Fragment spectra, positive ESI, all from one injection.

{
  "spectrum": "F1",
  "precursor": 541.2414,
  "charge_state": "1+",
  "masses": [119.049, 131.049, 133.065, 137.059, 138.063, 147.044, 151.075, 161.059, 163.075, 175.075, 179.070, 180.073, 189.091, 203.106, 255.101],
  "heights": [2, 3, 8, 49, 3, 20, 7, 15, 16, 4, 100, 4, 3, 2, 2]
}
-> Composition C30H37O9+; not identified further. A better scan would help confirm this. Confidence 0.92. Eluted at 9.5 min.
Annotated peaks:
- 133.065 C9H9O+
- 137.059 C8H9O2+
- 147.044 C9H7O2+
- 151.075 C9H11O2+
- 161.059 C10H9O2+
- 163.075 C10H11O2+
- 179.070 C10H11O3+

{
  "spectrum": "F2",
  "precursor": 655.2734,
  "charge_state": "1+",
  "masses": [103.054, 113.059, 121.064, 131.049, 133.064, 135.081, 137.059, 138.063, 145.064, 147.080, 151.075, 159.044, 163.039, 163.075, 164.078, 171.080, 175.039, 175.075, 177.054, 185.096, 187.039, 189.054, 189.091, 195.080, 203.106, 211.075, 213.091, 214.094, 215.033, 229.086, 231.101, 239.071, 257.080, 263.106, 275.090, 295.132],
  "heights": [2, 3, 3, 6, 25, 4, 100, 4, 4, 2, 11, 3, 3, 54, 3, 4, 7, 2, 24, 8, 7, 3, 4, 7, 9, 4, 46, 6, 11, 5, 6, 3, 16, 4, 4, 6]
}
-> Candidate ion formulas, none certain: C35H43O12+ 0.16. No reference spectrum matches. Eluted at 9.5 min.

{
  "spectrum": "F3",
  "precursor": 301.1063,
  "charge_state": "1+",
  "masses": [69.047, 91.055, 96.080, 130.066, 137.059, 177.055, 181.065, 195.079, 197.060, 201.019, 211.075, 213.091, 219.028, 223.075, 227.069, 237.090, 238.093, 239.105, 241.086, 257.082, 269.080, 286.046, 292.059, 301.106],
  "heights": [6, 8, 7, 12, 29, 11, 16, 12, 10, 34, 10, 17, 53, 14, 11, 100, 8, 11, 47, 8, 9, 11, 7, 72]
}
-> Best ion formula, uncertain: C17H17O5+. Confidence 0.74. Eluted at 9.5 min.
Candidates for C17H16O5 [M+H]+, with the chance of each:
- 0.07 Cc1cccc2c1C(=O)C1=C(CC(CC(=O)O)OC1C)C2=O
- 0.07 4-epi-julichrome Q10, CC(=O)C1c2cc3cccc(O)c3c(O)c2C(=O)CC1(C)O
- 0.04 CC(=O)C1C2=C(CCC1(C)O)C(=O)c1c(O)cccc1C2=O
- 0.82 not listed
Annotated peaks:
- 91.055 C7H7+
- 137.059 C8H9O2+
- 177.055 C10H9O3+
- 181.065 C13H9O+
- 195.079 C14H11O+
- 197.060 C13H9O2+
- 211.075 C14H11O2+
- 213.091 C14H13O2+
- 219.028 C11H7O5+
- 223.075 C15H11O2+
- 227.069 C14H11O3+
- 237.090 C16H13O2+
- 239.105 C16H15O2+
- 241.086 C15H13O3+
- 257.082 C15H13O4+
- 269.080 C16H13O4+
- 301.106 precursor

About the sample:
Listed for the study as a whole: Bacteria, Fungi
MS platform: Q Exactive Plus
Sample: method: reverse phase LC-MS/MS, Q Exactive Plus; material: wood shavings extract; extract: 50% methanol soak
Title: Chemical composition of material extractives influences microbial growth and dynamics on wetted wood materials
